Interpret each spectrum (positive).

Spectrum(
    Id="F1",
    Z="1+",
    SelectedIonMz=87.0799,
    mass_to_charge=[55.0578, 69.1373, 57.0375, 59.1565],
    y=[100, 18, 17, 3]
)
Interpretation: Ion formula C5H11O+; adduct and structure open. This scan alone may not settle the call. Some main peaks are unassigned, so the spectrum may be mixed. RT 11.9 min.

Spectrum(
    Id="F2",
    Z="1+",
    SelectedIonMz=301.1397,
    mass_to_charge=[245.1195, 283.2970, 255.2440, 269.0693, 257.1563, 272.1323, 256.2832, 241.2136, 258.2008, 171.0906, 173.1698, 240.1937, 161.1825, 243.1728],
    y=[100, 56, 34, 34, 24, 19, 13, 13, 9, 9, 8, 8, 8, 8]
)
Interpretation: Tentative composition C16H22NaO4+. Another ion of the same compound would help confirm this. Some main peaks are unassigned, so the spectrum may be mixed. RT 11.9 min.

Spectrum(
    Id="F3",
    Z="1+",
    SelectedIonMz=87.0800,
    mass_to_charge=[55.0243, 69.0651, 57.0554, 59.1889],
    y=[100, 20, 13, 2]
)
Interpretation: Ion formula C5H11O+; adduct and structure open. This scan alone may not settle the call. Some main peaks are unassigned, so the spectrum may be mixed. RT 11.9 min.

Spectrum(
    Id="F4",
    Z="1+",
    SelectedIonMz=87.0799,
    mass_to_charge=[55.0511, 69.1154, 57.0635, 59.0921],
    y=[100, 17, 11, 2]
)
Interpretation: Ion formula C5H11O+; adduct and structure open. This scan alone may not settle the call. Some main peaks are unassigned, so the spectrum may be mixed. RT 11.9 min.

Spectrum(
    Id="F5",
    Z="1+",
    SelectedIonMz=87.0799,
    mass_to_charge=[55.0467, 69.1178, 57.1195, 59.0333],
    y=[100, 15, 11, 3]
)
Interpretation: Tentative composition C5H11O+. This scan alone may not settle the call. Some main peaks are unassigned, so the spectrum may be mixed. RT 11.9 min.

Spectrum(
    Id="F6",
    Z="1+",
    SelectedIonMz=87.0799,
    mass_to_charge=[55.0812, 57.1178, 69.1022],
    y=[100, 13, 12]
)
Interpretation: Ion formula C5H11O+; adduct and structure open. This scan alone may not settle the call. Some main peaks are unassigned, so the spectrum may be mixed. RT 12.0 min.

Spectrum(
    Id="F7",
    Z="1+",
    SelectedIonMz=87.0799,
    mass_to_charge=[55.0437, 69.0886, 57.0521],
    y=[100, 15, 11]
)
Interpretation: Tentative composition C5H11O+. This scan alone may not settle the call. Some main peaks are unassigned, so the spectrum may be mixed. RT 12.0 min.

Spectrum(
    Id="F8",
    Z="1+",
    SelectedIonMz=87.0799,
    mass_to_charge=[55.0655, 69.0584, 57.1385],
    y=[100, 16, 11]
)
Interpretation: Ion formula C5H11O+; adduct and structure open. This scan alone may not settle the call. Some main peaks are unassigned, so the spectrum may be mixed. RT 12.0 min.

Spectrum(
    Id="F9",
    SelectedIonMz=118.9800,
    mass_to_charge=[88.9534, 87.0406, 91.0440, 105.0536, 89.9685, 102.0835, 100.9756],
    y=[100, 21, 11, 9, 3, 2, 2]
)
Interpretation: Likely inorganic or metal-containing ion. This scan alone may not settle the call. RT 12.0 min.

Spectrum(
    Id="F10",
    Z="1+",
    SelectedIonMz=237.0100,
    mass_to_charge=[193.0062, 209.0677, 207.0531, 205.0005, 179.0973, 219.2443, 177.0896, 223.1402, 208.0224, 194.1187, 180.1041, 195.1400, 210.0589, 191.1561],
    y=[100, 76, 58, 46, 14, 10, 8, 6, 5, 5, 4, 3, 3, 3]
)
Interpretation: Likely inorganic or metal-containing ion. This scan alone may not settle the call. RT 12.0 min.

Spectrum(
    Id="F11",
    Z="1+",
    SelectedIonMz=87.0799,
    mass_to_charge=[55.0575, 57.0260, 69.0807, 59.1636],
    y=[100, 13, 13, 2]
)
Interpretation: Tentative composition C5H11O+. Some main peaks are unassigned, so the spectrum may be mixed. RT 12.1 min.

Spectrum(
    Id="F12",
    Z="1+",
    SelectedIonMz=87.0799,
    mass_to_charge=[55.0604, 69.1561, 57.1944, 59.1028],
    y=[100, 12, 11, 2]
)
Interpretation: Ion formula C5H11O+; adduct and structure open. This scan alone may not settle the call. Some main peaks are unassigned, so the spectrum may be mixed. RT 12.1 min.

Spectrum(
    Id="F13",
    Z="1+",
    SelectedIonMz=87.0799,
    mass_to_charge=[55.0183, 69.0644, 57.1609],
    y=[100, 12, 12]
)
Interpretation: Tentative composition C5H11O+. This scan alone may not settle the call. Some main peaks are unassigned, so the spectrum may be mixed. RT 12.1 min.

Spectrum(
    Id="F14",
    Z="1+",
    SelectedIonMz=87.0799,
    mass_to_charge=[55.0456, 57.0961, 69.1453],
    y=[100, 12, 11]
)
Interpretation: Tentative composition C5H11O+. This scan alone may not settle the call. Some main peaks are unassigned, so the spectrum may be mixed. RT 12.1 min.

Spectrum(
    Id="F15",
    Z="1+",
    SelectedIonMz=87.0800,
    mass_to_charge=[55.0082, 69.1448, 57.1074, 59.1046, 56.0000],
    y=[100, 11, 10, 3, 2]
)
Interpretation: Tentative composition C5H11O+. Some main peaks are unassigned, so the spectrum may be mixed. RT 12.3 min.

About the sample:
Sample origin: Homo sapiens
Acquired on: LTQ Orbitrap Velos (Thermo Scientific)
This injection: material: maternal plasma
Data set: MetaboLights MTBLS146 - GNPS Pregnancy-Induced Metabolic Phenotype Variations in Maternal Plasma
